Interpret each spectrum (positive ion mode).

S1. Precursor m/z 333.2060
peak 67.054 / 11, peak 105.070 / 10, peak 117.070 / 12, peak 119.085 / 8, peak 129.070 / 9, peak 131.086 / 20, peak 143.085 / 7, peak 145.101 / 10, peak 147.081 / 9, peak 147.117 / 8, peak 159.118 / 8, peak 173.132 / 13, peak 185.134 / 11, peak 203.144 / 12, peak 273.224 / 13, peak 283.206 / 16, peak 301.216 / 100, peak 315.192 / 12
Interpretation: The ion is C20H29O4+. The spectrum may be mixed. RT = 12.1 min Collision energy 32.

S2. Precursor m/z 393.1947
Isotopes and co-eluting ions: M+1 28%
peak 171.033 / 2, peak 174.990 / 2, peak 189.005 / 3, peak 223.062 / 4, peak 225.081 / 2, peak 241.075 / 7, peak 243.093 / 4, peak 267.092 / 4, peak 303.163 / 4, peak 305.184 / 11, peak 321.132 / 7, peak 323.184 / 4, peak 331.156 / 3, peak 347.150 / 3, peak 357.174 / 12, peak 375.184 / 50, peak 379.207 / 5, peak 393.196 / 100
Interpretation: Precursor loses H2O to 375.184, 2 H2O to 357.174. RT = 12.1 min Collision energy 32.

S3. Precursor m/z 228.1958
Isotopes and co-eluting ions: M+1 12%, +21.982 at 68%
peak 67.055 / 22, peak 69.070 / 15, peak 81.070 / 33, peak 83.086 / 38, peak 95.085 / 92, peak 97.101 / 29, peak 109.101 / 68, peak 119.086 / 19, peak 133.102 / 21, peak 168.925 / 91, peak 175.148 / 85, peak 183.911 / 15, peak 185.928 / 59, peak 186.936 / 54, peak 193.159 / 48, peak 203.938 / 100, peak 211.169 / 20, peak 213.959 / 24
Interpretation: The ion is C13H26NO2+. Confidence 0.99. RT = 12.1 min Collision energy 32.
Fragment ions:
211.169 = C13H23O2+ loss of NH3
193.159 = C13H21O+ loss of H2O + NH3
175.148 = C13H19+ loss of 2 H2O + NH3
133.102 = C10H13+ loss of C3H13NO2
119.086 = C9H11+
109.101 = C8H13+
97.101 = C7H13+
95.085 = C7H11+
83.086 = C6H11+
81.070 = C6H9+
69.070 = C5H9+
67.055 = C5H7+

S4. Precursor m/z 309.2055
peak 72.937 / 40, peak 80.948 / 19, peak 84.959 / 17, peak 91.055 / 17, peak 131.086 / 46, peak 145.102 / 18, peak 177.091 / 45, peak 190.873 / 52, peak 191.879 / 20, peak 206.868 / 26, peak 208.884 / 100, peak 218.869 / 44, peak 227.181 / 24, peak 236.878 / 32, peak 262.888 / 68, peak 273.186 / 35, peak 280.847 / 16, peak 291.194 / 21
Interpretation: Fragments with one fitting formula: 145.102 C11H13+, 131.086 C10H11+, 91.055 C7H7+. The spectrum may be mixed. RT = 12.1 min Collision energy 32.

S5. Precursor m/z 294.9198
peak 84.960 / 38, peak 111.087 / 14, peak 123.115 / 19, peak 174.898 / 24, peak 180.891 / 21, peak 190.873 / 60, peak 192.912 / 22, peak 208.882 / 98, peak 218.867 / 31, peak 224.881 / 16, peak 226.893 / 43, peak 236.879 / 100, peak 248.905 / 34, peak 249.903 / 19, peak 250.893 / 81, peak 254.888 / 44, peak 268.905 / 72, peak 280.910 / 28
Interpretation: Reads as inorganic or metal-containing ion. Confidence 0.80. The spectrum may be mixed. RT = 12.1 min Collision energy 32.

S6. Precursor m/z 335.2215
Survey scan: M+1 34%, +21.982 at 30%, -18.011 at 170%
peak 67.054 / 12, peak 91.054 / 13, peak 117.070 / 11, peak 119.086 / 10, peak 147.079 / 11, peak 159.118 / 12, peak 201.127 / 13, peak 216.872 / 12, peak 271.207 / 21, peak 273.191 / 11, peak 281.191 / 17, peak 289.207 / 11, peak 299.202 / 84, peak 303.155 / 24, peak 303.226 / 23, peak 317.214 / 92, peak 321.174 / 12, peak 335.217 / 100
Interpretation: The ion is C20H31O4+. RT = 12.1 min Collision energy 32.

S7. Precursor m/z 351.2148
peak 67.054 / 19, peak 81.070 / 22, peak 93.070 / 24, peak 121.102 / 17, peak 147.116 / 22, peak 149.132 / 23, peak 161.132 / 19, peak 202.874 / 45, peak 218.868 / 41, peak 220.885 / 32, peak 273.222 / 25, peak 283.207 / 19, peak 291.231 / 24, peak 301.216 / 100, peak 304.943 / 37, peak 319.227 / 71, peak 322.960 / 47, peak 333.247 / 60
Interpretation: Fragments with one fitting formula: 149.132 C11H17+, 147.116 C11H15+, 121.102 C9H13+, 93.070 C7H9+, 81.070 C6H9+, 67.054 C5H7+. The spectrum may be mixed. RT = 12.1 min Collision energy 32.

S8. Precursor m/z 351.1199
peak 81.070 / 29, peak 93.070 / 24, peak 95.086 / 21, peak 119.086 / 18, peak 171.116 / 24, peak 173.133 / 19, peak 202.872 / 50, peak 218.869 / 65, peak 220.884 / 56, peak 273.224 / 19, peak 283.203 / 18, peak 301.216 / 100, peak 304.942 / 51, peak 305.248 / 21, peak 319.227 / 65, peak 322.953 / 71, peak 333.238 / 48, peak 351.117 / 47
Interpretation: Fragments with one fitting formula: 173.133 C13H17+, 95.086 C7H11+, 93.070 C7H9+, 81.070 C6H9+. The spectrum may be mixed. RT = 12.1 min Collision energy 32.

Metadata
Acquired on: Thermo Q Exactive HF-X Orbitrap
Sample metadata: run type: pooled QC; material: Seminal plasma; chromatography: Reversed phase; Acquity UPLC HSS T3 C18 (100 x 2.1mm, 1.8um)
Data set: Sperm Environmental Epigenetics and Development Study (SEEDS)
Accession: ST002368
